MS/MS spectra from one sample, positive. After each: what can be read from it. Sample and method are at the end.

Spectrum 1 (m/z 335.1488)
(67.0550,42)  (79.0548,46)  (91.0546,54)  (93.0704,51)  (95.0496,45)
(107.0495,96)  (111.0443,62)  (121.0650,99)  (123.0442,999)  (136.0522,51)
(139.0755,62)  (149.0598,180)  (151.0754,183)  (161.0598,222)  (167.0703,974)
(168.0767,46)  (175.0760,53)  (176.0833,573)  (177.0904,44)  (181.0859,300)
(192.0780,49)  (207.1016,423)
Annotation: Best ion formula, uncertain: C18H23O6+. This spectrum alone may not be enough to confirm it. Estimated probability 0.67. Energy setting: 27.5.
Peak assignments: 67.0550 C5H7+; 79.0548 C6H7+; 91.0546 C7H7+; 93.0704 C7H9+; 95.0496 C6H7O+; 107.0495 C7H7O+; 111.0443 C6H7O2+; 121.0650 C8H9O+; 123.0442 C7H7O2+; 139.0755 C8H11O2+; 149.0598 C9H9O2+; 151.0754 C9H11O2+; 161.0598 C10H9O2+; 167.0703 C9H11O3+; 175.0760 C11H11O2+; 176.0833 C11H12O2+•; 177.0904 C11H13O2+; 181.0859 C10H13O3+; 207.1016 C12H15O3+

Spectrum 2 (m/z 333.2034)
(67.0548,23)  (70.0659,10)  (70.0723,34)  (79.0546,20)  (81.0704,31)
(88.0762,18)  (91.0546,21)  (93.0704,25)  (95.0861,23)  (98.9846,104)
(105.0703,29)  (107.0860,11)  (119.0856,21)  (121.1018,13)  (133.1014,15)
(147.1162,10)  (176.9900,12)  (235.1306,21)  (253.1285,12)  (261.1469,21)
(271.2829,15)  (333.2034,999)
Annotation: Best ion formula, uncertain: C18H30NaO4+. Estimated probability 0.72. Energy setting: 27.5.
Peak assignments: 67.0548 C5H7+; 79.0546 C6H7+; 81.0704 C6H9+; 91.0546 C7H7+; 93.0704 C7H9+; 95.0861 C7H11+; 105.0703 C8H9+; 107.0860 C8H11+; 119.0856 C9H11+; 121.1018 C9H13+; 133.1014 C10H13+; 147.1162 C11H15+; 235.1306 C12H20NaO3+; 261.1469 C14H22NaO3+; 333.2034 precursor

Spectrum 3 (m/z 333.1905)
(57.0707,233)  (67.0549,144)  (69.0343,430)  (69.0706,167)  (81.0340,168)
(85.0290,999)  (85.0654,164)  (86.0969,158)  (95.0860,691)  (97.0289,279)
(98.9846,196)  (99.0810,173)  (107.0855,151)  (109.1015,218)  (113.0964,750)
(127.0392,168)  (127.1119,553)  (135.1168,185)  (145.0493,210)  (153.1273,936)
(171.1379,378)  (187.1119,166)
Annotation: Neutral losses: C6H10O5 to 171.1379, C6H12O6 to 153.1273. Low-mass fragments fit 171.1379 C10H19O2+, 153.1273 C10H17O+, 135.1168 C10H15+, 127.1119 C8H15O+, 127.0392 C6H7O3+, 113.0964 C7H13O+, 109.1015 C8H13+, 107.0855 C8H11+, 99.0810 C6H11O+, 97.0289 C5H5O2+, 95.0860 C7H11+, 86.0969 C5H12N+, 85.0654 C5H9O+, 85.0290 C4H5O2+, 81.0340 C5H5O+. Possible markers: 86.0969 (leucine or isoleucine immonium). Formula: undetermined. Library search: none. Energy setting: 27.5.

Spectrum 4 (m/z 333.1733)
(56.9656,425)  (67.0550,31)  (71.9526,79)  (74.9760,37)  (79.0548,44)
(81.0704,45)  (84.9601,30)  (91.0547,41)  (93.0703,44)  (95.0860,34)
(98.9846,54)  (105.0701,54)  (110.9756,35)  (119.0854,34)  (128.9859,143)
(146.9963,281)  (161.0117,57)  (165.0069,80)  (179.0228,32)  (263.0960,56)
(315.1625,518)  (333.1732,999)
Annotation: Likely calcium adduct ion: CaC18H29O3+. Estimated probability 0.52. Energy setting: 27.5.

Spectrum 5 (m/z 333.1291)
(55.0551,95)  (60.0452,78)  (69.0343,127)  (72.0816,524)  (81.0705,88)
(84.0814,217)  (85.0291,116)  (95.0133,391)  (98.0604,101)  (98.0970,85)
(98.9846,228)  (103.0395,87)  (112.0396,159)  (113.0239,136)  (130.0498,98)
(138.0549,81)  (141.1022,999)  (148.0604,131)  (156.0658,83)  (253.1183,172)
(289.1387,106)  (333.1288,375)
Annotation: Best ion formula, uncertain: C13H21N2O8+. Likely class: Carboxylic acids and derivatives. Estimated probability 0.82. Energy setting: 27.5.
Peak assignments: 55.0551 C4H7+; 60.0452 C2H6NO+; 69.0343 C4H5O+; 72.0816 C4H10N+; 81.0705 C6H9+; 84.0814 C5H10N+; 85.0291 C4H5O2+; 95.0133 C5H3O2+; 98.0604 C5H8NO+; 98.0970 C6H12N+; 103.0395 C4H7O3+; 112.0396 C5H6NO2+; 113.0239 C5H5O3+; 130.0498 C5H8NO3+; 138.0549 C7H8NO2+; 141.1022 C7H13N2O+; 148.0604 C5H10NO4+; 156.0658 C7H10NO3+; 253.1183 C12H17N2O4+; 289.1387 C12H21N2O6+; 333.1288 precursor

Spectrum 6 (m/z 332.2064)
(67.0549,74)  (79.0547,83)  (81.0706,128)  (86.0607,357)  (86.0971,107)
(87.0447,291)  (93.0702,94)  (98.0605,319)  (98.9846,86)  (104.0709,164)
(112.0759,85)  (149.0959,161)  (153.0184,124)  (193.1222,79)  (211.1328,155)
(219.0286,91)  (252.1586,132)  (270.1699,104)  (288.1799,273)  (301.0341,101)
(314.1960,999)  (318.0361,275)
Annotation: Ion C16H30NO6+, likely [M+H]+ of C16H29NO6; structure open. Estimated probability 0.76. Energy setting: 27.5.
Peak assignments: 67.0549 C5H7+; 79.0547 C6H7+; 81.0706 C6H9+; 86.0607 C4H8NO+; 86.0971 C5H12N+; 87.0447 C4H7O2+; 93.0702 C7H9+; 98.0605 C5H8NO+; 104.0709 C4H10NO2+; 112.0759 C6H10NO+; 149.0959 C10H13O+; 153.0184 C7H5O4+; 211.1328 C12H19O3+; 252.1586 C14H22NO3+; 270.1699 C14H24NO4+; 288.1799 C14H26NO5+; 314.1960 C16H28NO5+

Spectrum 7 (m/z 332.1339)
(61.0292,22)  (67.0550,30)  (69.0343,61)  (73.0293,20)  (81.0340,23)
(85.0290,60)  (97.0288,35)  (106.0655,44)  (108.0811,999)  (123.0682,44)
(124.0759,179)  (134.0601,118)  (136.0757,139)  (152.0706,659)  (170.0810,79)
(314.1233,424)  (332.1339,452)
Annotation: Tentatively Pyridoxine + O-Hex, Cc1ncc(COC2OC(CO)C(O)C(O)C2O)c(CO)c1O or a related isomer (C14H21NO8, [M+H]+). Likely class: Pyridines and derivatives. Estimated probability 0.68. Energy setting: 27.5.
Possible structures for C14H21NO8 [M+H]+ (probability): Pyridoxine + O-Hex, Cc1ncc(COC2OC(CO)C(O)C(O)C2O)c(CO)c1O, p=24%; Cc1ncc(COCC2OC(O)C(O)C(O)C2O)c(CO)c1O, p=6%; Cc1ncc(COC2(CO)OC(CO)C(O)C2O)c(CO)c1O, p=4%; something else, p=66%
Peak assignments: 69.0343 C4H5O+; 85.0290 C4H5O2+; 106.0655 C7H8N+; 108.0811 C7H10N+; 124.0759 C7H10NO+; 134.0601 C8H8NO+; 136.0757 C8H10NO+; 152.0706 C8H10NO2+; 170.0810 C8H12NO3+; 314.1233 C14H20NO7+; 332.1339 precursor

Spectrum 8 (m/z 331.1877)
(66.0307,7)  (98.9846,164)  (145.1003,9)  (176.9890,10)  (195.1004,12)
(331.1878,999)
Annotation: Best ion formula, uncertain: C18H28NaO4+. Estimated probability 0.50. Energy setting: 27.5.
Peak assignments: 145.1003 C11H13+; 331.1878 precursor

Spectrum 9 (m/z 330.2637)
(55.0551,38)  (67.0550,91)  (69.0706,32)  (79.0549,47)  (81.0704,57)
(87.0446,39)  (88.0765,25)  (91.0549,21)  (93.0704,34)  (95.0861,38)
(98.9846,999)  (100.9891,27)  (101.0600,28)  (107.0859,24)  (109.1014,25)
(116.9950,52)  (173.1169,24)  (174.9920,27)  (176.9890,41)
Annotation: Ion C18H36NO4+, likely [M+NH4]+ of C18H32O4; structure open. Much of the strong signal is not assigned to this ion. Energy setting: 27.5.

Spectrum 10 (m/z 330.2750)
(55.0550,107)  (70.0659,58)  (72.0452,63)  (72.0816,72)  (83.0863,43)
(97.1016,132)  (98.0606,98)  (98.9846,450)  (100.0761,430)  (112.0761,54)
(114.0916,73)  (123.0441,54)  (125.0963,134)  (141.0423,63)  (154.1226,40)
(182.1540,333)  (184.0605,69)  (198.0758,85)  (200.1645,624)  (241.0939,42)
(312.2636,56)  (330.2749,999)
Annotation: Ion C17H36N3O3+, likely [M+H]+ of C17H35N3O3; structure open. Estimated probability 0.79. Energy setting: 27.5.
Peak assignments: 55.0550 C4H7+; 70.0659 C4H8N+; 72.0452 C3H6NO+; 72.0816 C4H10N+; 83.0863 C6H11+; 97.1016 C7H13+; 98.0606 C5H8NO+; 100.0761 C5H10NO+; 112.0761 C6H10NO+; 114.0916 C6H12NO+; 123.0441 C7H7O2+; 125.0963 C8H13O+; 141.0423 C6H7NO3+•; 154.1226 C9H16NO+; 182.1540 C11H20NO+; 200.1645 C11H22NO2+; 312.2636 C17H34N3O2+; 330.2749 precursor

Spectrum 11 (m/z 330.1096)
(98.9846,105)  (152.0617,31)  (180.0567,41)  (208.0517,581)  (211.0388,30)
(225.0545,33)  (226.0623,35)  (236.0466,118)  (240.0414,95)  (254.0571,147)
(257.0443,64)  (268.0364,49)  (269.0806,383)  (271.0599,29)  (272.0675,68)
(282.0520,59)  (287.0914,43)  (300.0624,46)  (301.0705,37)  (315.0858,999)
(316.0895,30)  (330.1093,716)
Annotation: Formula candidates: C14H21NO6P+, score 0.71. Under C14H21NO6P+: assigned ions: 300.0624 C12H15NO6P+, 282.0520 C12H13NO5P+, 272.0675 C11H15NO5P+, 268.0364 C11H11NO5P+, 254.0571 C11H13NO4P+, 240.0414 C10H11NO4P+, 236.0466 C11H11NO3P+, 98.9846 H4O4P+. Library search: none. Energy setting: 27.5.

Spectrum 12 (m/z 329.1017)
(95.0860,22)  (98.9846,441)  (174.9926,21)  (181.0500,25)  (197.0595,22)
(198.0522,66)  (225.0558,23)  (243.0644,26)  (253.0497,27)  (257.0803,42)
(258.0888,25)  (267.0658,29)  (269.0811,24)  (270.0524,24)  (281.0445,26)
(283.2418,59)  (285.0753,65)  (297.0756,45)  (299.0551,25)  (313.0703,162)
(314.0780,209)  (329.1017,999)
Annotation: The ion is C18H17O6+. Likely class: Isoflavonoids. Estimated probability 1.00. Energy setting: 27.5.
Peak assignments: 95.0860 C7H11+; 181.0500 C9H9O4+; 197.0595 C13H9O2+; 198.0522 C9H10O5+•; 243.0644 C14H11O4+; 253.0497 C15H9O4+; 257.0803 C15H13O4+; 267.0658 C16H11O4+; 269.0811 C16H13O4+; 281.0445 C16H9O5+; 285.0753 C16H13O5+; 297.0756 C17H13O5+; 299.0551 C16H11O6+; 313.0703 C17H13O6+; 314.0780 C17H14O6+•; 329.1017 precursor

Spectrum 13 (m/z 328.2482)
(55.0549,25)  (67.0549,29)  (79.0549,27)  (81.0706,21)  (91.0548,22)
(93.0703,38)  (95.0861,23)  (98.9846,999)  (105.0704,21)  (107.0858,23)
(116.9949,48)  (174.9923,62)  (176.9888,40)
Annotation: Ion C18H34NO4+, likely [M+NH4]+ of C18H30O4; structure open. Much of the strong signal is not assigned to this ion. Energy setting: 27.5.

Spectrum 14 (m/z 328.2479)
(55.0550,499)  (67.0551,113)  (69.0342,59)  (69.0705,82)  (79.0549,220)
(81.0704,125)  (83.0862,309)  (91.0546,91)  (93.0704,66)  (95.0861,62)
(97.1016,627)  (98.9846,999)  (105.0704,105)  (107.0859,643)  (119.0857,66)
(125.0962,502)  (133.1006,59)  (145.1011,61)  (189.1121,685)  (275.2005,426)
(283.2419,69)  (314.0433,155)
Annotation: The ion is C18H34NO4+. Estimated probability 0.93. Energy setting: 27.5.
Peak assignments: 55.0550 C4H7+; 67.0551 C5H7+; 69.0342 C4H5O+; 69.0705 C5H9+; 79.0549 C6H7+; 81.0704 C6H9+; 83.0862 C6H11+; 91.0546 C7H7+; 93.0704 C7H9+; 95.0861 C7H11+; 97.1016 C7H13+; 105.0704 C8H9+; 107.0859 C8H11+; 119.0857 C9H11+; 125.0962 C8H13O+; 133.1006 C10H13+; 145.1011 C11H13+; 189.1121 C9H17O4+; 275.2005 C18H27O2+

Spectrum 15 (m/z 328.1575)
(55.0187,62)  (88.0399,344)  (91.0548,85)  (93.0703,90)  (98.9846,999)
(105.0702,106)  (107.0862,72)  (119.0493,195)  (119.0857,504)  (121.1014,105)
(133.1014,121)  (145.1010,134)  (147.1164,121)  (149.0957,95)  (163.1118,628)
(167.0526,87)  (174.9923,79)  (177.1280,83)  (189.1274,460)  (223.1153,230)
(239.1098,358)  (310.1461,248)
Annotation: The ion is C16H26NO4S+. Estimated probability 0.99. Energy setting: 27.5.
Peak assignments: 55.0187 C3H3O+; 88.0399 C3H6NO2+; 91.0548 C7H7+; 93.0703 C7H9+; 105.0702 C8H9+; 107.0862 C8H11+; 119.0493 C8H7O+; 119.0857 C9H11+; 121.1014 C9H13+; 133.1014 C10H13+; 145.1010 C11H13+; 147.1164 C11H15+; 149.0957 C10H13O+; 163.1118 C11H15O+; 167.0526 C9H11OS+; 177.1280 C12H17O+; 189.1274 C13H17O+; 223.1153 C13H19OS+; 239.1098 C13H19O2S+

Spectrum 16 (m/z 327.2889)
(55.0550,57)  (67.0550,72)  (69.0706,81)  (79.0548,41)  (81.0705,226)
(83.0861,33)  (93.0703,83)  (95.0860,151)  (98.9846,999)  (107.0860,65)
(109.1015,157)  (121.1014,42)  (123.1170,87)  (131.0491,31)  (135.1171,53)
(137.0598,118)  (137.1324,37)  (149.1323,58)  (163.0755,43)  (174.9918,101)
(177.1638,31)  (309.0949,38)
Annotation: Ion C20H39O3+, likely [M+H]+ of C20H38O3; structure open. Much of the strong signal is not assigned to this ion. Energy setting: 27.5.

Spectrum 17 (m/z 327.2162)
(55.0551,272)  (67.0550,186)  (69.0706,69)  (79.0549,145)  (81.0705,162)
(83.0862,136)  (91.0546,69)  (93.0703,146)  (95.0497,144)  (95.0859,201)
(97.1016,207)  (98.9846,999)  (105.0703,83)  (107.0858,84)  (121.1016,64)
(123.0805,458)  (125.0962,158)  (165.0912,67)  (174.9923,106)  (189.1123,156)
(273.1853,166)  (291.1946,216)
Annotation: Ion C18H31O5+, likely [M+H]+ of C18H30O5; structure open. Estimated probability 0.75. Energy setting: 27.5.
Peak assignments: 55.0551 C4H7+; 67.0550 C5H7+; 69.0706 C5H9+; 79.0549 C6H7+; 81.0705 C6H9+; 83.0862 C6H11+; 91.0546 C7H7+; 93.0703 C7H9+; 95.0497 C6H7O+; 95.0859 C7H11+; 97.1016 C7H13+; 105.0703 C8H9+; 107.0858 C8H11+; 121.1016 C9H13+; 123.0805 C8H11O+; 125.0962 C8H13O+; 165.0912 C10H13O2+; 189.1123 C9H17O4+; 273.1853 C18H25O2+; 291.1946 C18H27O3+

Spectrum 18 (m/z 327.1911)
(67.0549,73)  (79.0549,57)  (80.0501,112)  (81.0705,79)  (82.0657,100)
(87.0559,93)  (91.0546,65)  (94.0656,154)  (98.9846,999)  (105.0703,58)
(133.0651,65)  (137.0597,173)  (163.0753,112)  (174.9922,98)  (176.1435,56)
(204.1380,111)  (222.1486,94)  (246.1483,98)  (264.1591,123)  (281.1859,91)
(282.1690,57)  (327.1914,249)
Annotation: Best ion formula, uncertain: C16H27N2O5+. This spectrum alone may not be enough to confirm it. Energy setting: 27.5.

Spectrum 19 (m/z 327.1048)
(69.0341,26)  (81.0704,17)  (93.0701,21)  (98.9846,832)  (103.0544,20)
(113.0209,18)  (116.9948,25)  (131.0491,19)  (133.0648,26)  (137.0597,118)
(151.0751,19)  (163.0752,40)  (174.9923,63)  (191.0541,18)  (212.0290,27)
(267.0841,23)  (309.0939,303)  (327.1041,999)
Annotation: Neutral losses: H2O to 309.0939. Formula candidates: C13H20NaO8+, score 0.89. Top candidate: [M+Na]+ of C13H20O8. Under C13H20NaO8+: assigned ions: 309.0939 C13H18NaO7+, 163.0752 C10H11O2+, 137.0597 C8H9O2+. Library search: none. Energy setting: 27.5.

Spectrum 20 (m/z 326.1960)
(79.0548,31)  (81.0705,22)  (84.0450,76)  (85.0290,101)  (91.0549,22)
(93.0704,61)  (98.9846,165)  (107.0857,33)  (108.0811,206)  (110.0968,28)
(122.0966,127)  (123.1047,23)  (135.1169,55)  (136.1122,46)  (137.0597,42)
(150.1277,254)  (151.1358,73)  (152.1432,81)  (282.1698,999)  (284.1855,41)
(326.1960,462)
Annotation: Best ion formula, uncertain: C17H28NO5+. This spectrum alone may not be enough to confirm it. Estimated probability 0.63. Energy setting: 27.5.
Peak assignments: 84.0450 C4H6NO+; 85.0290 C4H5O2+; 93.0704 C7H9+; 108.0811 C7H10N+; 122.0966 C8H12N+; 135.1169 C10H15+; 136.1122 C9H14N+; 137.0597 C8H9O2+; 150.1277 C10H16N+; 152.1432 C10H18N+; 282.1698 C15H24NO4+; 284.1855 C15H26NO4+; 326.1960 precursor

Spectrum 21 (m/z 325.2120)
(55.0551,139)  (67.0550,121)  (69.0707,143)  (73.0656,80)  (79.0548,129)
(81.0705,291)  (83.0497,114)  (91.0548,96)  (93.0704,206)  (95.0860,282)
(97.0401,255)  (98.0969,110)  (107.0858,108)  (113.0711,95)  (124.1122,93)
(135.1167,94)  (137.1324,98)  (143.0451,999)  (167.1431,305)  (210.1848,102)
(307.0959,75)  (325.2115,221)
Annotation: Best ion formula, uncertain: C17H29N2O4+. Estimated probability 0.59. Energy setting: 27.5.
Peak assignments: 55.0551 C4H7+; 67.0550 C5H7+; 69.0707 C5H9+; 73.0656 C4H9O+; 79.0548 C6H7+; 81.0705 C6H9+; 83.0497 C5H7O+; 91.0548 C7H7+; 93.0704 C7H9+; 95.0860 C7H11+; 97.0401 C4H5N2O+; 98.0969 C6H12N+; 107.0858 C8H11+; 113.0711 C5H9N2O+; 124.1122 C8H14N+; 135.1167 C10H15+; 137.1324 C10H17+; 143.0451 C5H7N2O3+; 167.1431 C11H19O+; 210.1848 C13H24NO+; 325.2115 precursor

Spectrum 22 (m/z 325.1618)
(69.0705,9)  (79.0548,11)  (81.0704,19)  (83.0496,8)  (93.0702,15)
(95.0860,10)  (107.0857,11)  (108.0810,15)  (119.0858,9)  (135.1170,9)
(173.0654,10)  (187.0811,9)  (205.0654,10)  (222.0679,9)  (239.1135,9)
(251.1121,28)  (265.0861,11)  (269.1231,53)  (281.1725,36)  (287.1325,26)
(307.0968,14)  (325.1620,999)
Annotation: Best ion formula, uncertain: C15H26NaO6+. This spectrum alone may not be enough to confirm it. Energy setting: 27.5.

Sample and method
Source given for the study: Sesbania cannabina
Mass spectrometer: Q Exactive
Study: Reference metabolome of Sesbania cannabina, several tissues, redundant spectra removed
